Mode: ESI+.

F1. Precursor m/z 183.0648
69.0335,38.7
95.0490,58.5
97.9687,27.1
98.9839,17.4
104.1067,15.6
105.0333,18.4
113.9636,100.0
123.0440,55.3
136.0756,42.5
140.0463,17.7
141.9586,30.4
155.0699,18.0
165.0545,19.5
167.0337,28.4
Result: Likely formula C9H10O4 ([M+H]+, ion C9H11O4+). Elutes at 1.5 min.
Ranked candidates for C9H10O4 [M+H]+: Syringaldehyde, COc1cc(C=O)cc(OC)c1O: 0.18; other: 0.82
Assigned peaks: m/z 167.0337 C8H7O4+ (CH4 lost); m/z 165.0545 C9H9O3+ (H2O lost); m/z 155.0699 C8H11O3+ (CO lost); m/z 123.0440 C7H7O2+ (C2H4O2 lost); m/z 105.0333 C7H5O+ (C2H6O3 lost); m/z 95.0490 C6H7O+ (C3H4O3 lost); m/z 69.0335 C4H5O+ (C5H6O3 lost)

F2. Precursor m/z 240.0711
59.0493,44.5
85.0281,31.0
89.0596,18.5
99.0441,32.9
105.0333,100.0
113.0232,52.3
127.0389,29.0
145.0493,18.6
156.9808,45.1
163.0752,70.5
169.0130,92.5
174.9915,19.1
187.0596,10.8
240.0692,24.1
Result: Likely formula C7H10O8 ([M+NH4]+, ion C7H14NO8+). Elutes at 1.7 min.
Assigned peaks: m/z 240.0692 precursor; m/z 169.0130 C7H5O5+ (H9NO3 lost); m/z 145.0493 C6H9O4+ (CH5NO4 lost); m/z 127.0389 C6H7O3+ (CH7NO5 lost); m/z 113.0232 C5H5O3+ (C2H9NO5 lost); m/z 99.0441 C5H7O2+ (C2H7NO6 lost); m/z 89.0596 C4H9O2+ (C3H5NO6 lost); m/z 85.0281 C4H5O2+ (C3H9NO6 lost); m/z 59.0493 C3H7O+ (C4H7NO7 lost)

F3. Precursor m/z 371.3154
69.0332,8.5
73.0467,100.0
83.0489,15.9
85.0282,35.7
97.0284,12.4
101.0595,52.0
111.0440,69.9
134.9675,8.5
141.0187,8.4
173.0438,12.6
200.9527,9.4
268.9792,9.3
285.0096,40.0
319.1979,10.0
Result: Likely siloxane background ion. Elutes at 1.8 min.

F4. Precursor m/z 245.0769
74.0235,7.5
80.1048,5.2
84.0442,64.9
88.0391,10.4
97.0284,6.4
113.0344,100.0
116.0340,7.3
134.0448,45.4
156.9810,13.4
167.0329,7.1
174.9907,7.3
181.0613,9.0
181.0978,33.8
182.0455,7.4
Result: Tentative composition C9H13N2O6+. Elutes at 1.7 min.
Assigned peaks: m/z 182.0455 C8H8NO4+ (CH5NO2 lost); m/z 181.0613 C8H9N2O3+ (CH2O2 + H2O lost); m/z 167.0329 C8H7O4+ (CH6N2O2 lost); m/z 134.0448 C4H8NO4+ (C5H5NO2 lost); m/z 116.0340 C4H6NO3+ (C5H7NO3 lost); m/z 113.0344 C4H5N2O2+ (C5H8O4 lost); m/z 97.0284 C5H5O2+ (C4H8N2O4 lost); m/z 88.0391 C3H6NO2+ (C6H7NO4 lost); m/z 84.0442 C4H6NO+ (C5H7NO5 lost); m/z 74.0235 C2H4NO2+ (C7H9NO4 lost)

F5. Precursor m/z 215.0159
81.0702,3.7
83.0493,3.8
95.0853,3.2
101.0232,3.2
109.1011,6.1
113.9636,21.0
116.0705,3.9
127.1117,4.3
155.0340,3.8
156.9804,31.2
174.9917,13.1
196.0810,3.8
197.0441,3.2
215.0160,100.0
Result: Tentative composition C6H8NaO7+. This ion alone may not settle the call. Elutes at 1.7 min.

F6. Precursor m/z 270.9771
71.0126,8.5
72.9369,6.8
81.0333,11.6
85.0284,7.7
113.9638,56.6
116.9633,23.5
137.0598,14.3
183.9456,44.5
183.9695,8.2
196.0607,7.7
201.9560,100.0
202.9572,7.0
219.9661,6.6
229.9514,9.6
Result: Likely inorganic or metal-containing ion. Elutes at 1.5 min.

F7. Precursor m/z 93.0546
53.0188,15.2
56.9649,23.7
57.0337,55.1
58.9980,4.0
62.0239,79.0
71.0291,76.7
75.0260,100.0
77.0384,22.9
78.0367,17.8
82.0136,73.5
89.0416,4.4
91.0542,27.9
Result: The ion is C3H9O3+. Much of the strong signal is not assigned to this ion. Elutes at 1.4 min.

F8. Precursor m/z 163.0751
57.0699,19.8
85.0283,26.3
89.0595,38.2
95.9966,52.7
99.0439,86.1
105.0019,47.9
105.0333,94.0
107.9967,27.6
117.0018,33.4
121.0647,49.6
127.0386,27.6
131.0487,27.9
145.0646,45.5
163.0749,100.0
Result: Likely formula C10H10O2 ([M+H]+, ion C10H11O2+). Elutes at 1.7 min.
Ranked candidates for C10H10O2 [M+H]+: Benzoylacetone, CC(=O)CC(=O)c1ccccc1: 0.50; p-hydroxyphenylbut-3-ene-2-one, CC(=O)C=Cc1ccc(O)cc1: 0.04; other: 0.46
Assigned peaks: m/z 163.0749 precursor; m/z 145.0646 C10H9O+ (H2O lost); m/z 131.0487 C9H7O+ (CH4O lost); m/z 121.0647 C8H9O+ (C2H2O lost); m/z 105.0333 C7H5O+ (C3H6O lost); m/z 99.0439 C5H7O2+ (C5H4 lost); m/z 85.0283 C4H5O2+ (C6H6 lost)

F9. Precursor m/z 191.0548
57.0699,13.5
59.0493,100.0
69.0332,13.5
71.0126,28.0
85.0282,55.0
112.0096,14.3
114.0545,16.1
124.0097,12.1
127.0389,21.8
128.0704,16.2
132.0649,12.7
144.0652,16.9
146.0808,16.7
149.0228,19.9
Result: Tentative composition C7H11O6+. Elutes at 1.5 min.
Assigned peaks: m/z 127.0389 C6H7O3+ (CH2O2 + H2O lost); m/z 85.0282 C4H5O2+ (C3H6O4 lost); m/z 71.0126 C3H3O2+ (C4H8O4 lost); m/z 69.0332 C4H5O+ (C3H6O5 lost); m/z 59.0493 C3H7O+ (C4H4O5 lost); m/z 57.0699 C4H9+ (C3H2O6 lost)

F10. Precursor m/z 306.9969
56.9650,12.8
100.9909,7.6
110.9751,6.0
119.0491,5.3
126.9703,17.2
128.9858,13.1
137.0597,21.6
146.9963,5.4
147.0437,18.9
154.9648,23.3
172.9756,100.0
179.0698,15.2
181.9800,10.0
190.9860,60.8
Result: Likely inorganic or metal-containing ion. Elutes at 1.6 min.

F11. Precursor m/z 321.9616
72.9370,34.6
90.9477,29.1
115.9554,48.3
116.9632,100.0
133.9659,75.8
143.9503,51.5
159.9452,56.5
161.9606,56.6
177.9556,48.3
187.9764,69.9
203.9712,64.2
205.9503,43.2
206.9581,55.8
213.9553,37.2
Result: Likely inorganic or metal-containing ion. Elutes at 1.4 min.

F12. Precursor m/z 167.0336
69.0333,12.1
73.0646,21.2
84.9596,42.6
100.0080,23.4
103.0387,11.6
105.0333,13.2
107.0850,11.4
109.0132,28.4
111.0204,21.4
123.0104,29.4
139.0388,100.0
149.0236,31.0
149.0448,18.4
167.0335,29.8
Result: The ion is C8H7O4+. Elutes at 1.5 min.

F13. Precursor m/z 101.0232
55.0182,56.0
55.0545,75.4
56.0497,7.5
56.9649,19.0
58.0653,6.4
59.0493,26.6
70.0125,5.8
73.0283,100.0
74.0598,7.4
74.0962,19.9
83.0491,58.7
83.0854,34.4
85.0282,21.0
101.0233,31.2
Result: Likely formula C4H4O3 ([M+H]+, ion C4H5O3+). Elutes at 1.6 min.

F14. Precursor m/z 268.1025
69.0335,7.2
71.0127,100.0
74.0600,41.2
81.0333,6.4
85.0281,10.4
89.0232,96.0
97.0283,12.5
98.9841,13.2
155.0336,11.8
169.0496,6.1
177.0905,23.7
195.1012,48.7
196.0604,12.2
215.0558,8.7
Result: Tentative composition C9H18NO8+. Elutes at 1.6 min.
Ranked candidates for C9H14O8 [M+NH4]+: 4,6-O-[(1R)-1-carboxyethylidene]-galactose, CC1(C(=O)O)OCC2OC(O)C(O)C(O)C2O1: 0.30; O=C(C=CO)OC1OC(CO)C(O)C(O)C1O (in silico): 0.04; other: 0.66
Assigned peaks: m/z 215.0558 C9H11O6+ (2 H2O + NH3 lost); m/z 196.0604 C9H10NO4+ (H8O4 lost); m/z 169.0496 C8H9O4+ (CH9NO4 lost); m/z 155.0336 C7H7O4+ (C2H11NO4 lost); m/z 97.0283 C5H5O2+ (C4H13NO6 lost); m/z 89.0232 C3H5O3+ (C6H13NO5 lost); m/z 85.0281 C4H5O2+ (C5H13NO6 lost); m/z 81.0333 C5H5O+ (C4H13NO7 lost); m/z 74.0600 C3H8NO+ (C6H10O7 lost); m/z 71.0127 C3H3O2+ (C6H15NO6 lost); m/z 69.0335 C4H5O+ (C5H13NO7 lost)

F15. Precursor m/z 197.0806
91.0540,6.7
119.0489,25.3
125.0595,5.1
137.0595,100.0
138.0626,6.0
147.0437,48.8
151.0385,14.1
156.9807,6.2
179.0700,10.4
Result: Tentatively 4Hydroxy3MEthoxyPhenylPropionic acid, COc1cc(CCC(=O)O)ccc1O or a related isomer (C10H12O4, [M+H]+). Elutes at 1.7 min.
Ranked candidates for C10H12O4 [M+H]+: 4Hydroxy3MEthoxyPhenylPropionic acid, COc1cc(CCC(=O)O)ccc1O: 0.12; COc1cc(CC(=O)CO)ccc1O: 0.09; 1-(4-hydroxy-3-methoxyphenyl)-2-methoxyethanone, COCC(=O)c1ccc(O)c(OC)c1: 0.08; other: 0.71
Assigned peaks: m/z 179.0700 C10H11O3+ (H2O lost); m/z 151.0385 C8H7O3+ (C2H6O lost); m/z 147.0437 C9H7O2+ (CH6O2 lost); m/z 137.0595 C8H9O2+ (C2H4O2 lost); m/z 125.0595 C7H9O2+ (C3H4O2 lost); m/z 119.0489 C8H7O+ (C2H6O3 lost); m/z 91.0540 C7H7+ (C3H6O4 lost)

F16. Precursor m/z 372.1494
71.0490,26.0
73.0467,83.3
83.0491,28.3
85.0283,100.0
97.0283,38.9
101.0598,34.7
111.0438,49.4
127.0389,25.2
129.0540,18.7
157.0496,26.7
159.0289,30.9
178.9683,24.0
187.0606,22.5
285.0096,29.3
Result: Tentative composition C13H26NO11+. Elutes at 1.6 min.
Assigned peaks: m/z 187.0606 C8H11O5+ (C5H15NO6 lost); m/z 159.0289 C6H7O5+; m/z 157.0496 C7H9O4+; m/z 129.0540 C6H9O3+; m/z 127.0389 C6H7O3+; m/z 111.0438 C6H7O2+; m/z 101.0598 C5H9O2+; m/z 97.0283 C5H5O2+; m/z 85.0283 C4H5O2+; m/z 83.0491 C5H7O+; m/z 71.0490 C4H7O+

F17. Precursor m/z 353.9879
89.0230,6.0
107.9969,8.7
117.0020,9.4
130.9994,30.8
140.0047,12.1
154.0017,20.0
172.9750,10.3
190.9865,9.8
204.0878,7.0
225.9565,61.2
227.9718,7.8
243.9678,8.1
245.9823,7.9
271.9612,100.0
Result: Likely inorganic or metal-containing ion. Elutes at 1.6 min.

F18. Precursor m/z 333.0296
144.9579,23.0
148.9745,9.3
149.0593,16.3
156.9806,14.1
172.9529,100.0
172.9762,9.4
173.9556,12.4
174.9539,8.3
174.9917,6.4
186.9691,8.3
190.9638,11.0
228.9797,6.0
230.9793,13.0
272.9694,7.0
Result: Likely inorganic or metal-containing ion. Elutes at 1.7 min.

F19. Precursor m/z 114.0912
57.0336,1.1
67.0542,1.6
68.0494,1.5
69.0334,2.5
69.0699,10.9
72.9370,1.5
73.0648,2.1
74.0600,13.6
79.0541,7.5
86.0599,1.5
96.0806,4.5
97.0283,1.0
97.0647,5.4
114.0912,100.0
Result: Likely formula C6H11NO ([M+H]+, ion C6H12NO+). Elutes at 1.6 min.
Ranked candidates for C6H11NO [M+H]+: Caprolactam, OC1=NCCCCC1: 0.16; oxepan-2-imine, N=C1CCCCCO1: 0.05; other: 0.79
Assigned peaks: m/z 114.0912 precursor; m/z 97.0647 C6H9O+ (NH3 lost); m/z 96.0806 C6H10N+ (H2O lost); m/z 86.0599 C4H8NO+ (C2H4 lost); m/z 79.0541 C6H7+ (H2O + NH3 lost); m/z 74.0600 C3H8NO+ (C3H4 lost); m/z 73.0648 C4H9O+ (C2H3N lost); m/z 69.0699 C5H9+ (CH3NO lost); m/z 69.0334 C4H5O+ (C2H7N lost); m/z 68.0494 C4H6N+ (C2H6O lost); m/z 67.0542 C5H7+ (CH5NO lost); m/z 57.0336 C3H5O+ (C3H7N lost)

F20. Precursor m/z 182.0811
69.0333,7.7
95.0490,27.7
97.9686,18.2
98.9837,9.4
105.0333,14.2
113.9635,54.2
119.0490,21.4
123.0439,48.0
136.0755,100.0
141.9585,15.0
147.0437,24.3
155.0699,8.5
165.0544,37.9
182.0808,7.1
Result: [M+H]+ of C9H11NO3, probably Tyrosine, NC(Cc1ccc(O)cc1)C(=O)O. Elutes at 1.5 min.
Ranked candidates for C9H11NO3 [M+H]+: Tyrosine, NC(Cc1ccc(O)cc1)C(=O)O: 0.73; other: 0.27
Assigned peaks: m/z 182.0808 precursor; m/z 165.0544 C9H9O3+ (NH3 lost); m/z 155.0699 C8H11O3+ (HCN lost); m/z 147.0437 C9H7O2+ (H2O + NH3 lost); m/z 136.0755 C8H10NO+ tyrosine immonium; m/z 123.0439 C7H7O2+ (C2H5NO lost); m/z 119.0490 C8H7O+ (CH5NO2 lost); m/z 105.0333 C7H5O+ (C2H7NO2 lost); m/z 95.0490 C6H7O+ (piece *c1ccc(O)cc1); m/z 69.0333 C4H5O+ (C5H7NO2 lost)

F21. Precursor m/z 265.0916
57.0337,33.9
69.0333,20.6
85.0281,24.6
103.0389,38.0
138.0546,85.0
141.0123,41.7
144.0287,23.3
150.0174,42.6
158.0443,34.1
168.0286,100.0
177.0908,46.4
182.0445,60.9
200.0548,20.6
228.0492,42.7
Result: The ion is C10H17O8+. This scan alone may not settle the call. Much of the strong signal is not assigned to this ion. Elutes at 1.5 min.

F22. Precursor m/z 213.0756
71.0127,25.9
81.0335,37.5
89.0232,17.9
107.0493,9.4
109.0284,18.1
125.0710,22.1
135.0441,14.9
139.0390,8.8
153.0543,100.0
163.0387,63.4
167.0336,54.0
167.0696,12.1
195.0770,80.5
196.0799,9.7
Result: Likely formula C10H12O5 ([M+H]+, ion C10H13O5+). Elutes at 1.6 min.
Assigned peaks: m/z 167.0696 C9H11O3+ (CH2O2 lost); m/z 167.0336 C8H7O4+ (C2H6O lost); m/z 163.0387 C9H7O3+ (CH6O2 lost); m/z 153.0543 C8H9O3+ (C2H4O2 lost); m/z 139.0390 C7H7O3+ (C3H6O2 lost); m/z 135.0441 C8H7O2+ (C2H6O3 lost); m/z 109.0284 C6H5O2+ (C4H8O3 lost); m/z 107.0493 C7H7O+ (C3H6O4 lost); m/z 89.0232 C3H5O3+ (C7H8O2 lost); m/z 81.0335 C5H5O+ (C5H8O4 lost); m/z 71.0127 C3H3O2+ (C7H10O3 lost)

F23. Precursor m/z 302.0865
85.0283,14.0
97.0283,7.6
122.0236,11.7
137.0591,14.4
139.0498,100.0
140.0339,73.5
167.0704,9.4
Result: Likely formula C12H15NO8 ([M+H]+, ion C12H16NO8+). This scan alone may not settle the call. Elutes at 1.7 min.
Ranked candidates for C12H15NO8 [M+H]+: O=C(O)c1cn(C2OC(CO)C(O)C(O)C2O)ccc1=O (in silico): 0.08; O=C(O)c1cnccc1OC1OC(CO)C(O)C(O)C1O: 0.05; other: 0.87
Assigned peaks: m/z 167.0704 C9H11O3+ (C3H5NO5 lost); m/z 140.0339 C6H6NO3+ (C6H10O5 lost); m/z 137.0591 C8H9O2+ (C4H7NO6 lost); m/z 122.0236 C6H4NO2+ (C6H12O6 lost); m/z 97.0283 C5H5O2+; m/z 85.0283 C4H5O2+

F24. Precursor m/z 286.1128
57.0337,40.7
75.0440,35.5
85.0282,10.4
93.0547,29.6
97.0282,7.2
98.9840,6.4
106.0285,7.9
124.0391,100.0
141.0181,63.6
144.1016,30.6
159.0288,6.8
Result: Tentative composition C9H20NO9+. This scan alone may not settle the call. Elutes at 1.4 min.
Assigned peaks: m/z 159.0288 C6H7O5+ (C3H13NO4 lost); m/z 141.0181 C6H5O4+ (C3H15NO5 lost); m/z 97.0282 C5H5O2+ (C4H15NO7 lost); m/z 93.0547 C3H9O3+ (C6H11NO6 lost); m/z 85.0282 C4H5O2+; m/z 75.0440 C3H7O2+; m/z 57.0337 C3H5O+

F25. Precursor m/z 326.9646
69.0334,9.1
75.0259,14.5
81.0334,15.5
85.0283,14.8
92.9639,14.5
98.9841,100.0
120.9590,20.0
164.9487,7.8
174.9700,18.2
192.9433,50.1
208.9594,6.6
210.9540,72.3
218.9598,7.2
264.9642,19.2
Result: Likely inorganic or metal-containing ion. Elutes at 1.4 min.

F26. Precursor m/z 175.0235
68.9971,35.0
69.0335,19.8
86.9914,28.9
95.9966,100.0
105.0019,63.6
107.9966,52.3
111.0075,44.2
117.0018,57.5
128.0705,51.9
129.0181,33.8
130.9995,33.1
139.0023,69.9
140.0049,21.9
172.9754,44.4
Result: Tentative composition C6H7O6+. Much of the strong signal is not assigned to this ion. Elutes at 1.6 min.

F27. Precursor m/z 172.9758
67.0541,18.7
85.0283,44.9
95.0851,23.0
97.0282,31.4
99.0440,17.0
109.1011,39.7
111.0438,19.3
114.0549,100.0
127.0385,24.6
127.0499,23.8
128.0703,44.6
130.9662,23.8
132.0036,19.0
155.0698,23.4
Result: Reads as iron adduct ion (FeC4H7NO3+). This scan alone may not settle the call. Elutes at 1.4 min.

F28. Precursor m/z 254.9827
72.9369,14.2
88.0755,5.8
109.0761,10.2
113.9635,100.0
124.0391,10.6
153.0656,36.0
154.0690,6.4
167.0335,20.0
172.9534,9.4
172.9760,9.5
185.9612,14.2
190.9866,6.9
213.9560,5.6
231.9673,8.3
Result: Likely inorganic or metal-containing ion. This scan alone may not settle the call. Elutes at 1.7 min.

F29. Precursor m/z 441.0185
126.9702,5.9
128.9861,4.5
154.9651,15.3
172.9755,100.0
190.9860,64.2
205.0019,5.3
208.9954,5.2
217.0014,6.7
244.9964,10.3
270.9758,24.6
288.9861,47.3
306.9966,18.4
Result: Likely inorganic or metal-containing ion. Elutes at 1.6 min.

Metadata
The study covers: Bacteria, Fungi
Instrument: Q Exactive Plus
Extract: 50% methanol soak
Material: wood shavings extract
Method: reverse phase LC-MS/MS, Q Exactive Plus
Data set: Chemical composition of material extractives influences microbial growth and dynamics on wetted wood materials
